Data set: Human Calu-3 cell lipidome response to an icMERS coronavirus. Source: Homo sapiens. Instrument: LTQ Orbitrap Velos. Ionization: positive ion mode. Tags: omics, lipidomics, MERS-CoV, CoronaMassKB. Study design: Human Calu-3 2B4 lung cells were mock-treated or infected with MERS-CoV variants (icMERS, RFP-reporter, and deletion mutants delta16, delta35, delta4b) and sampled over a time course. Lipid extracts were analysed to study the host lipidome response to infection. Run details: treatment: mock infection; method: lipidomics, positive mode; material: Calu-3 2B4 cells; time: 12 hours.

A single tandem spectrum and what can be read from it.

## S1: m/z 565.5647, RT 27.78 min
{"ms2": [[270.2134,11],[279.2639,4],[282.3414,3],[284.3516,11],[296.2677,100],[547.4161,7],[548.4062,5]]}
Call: Best ion formula, uncertain: C36H73N2O2+. This scan alone may not settle the call. Some main peaks are unassigned, so the spectrum may be mixed.
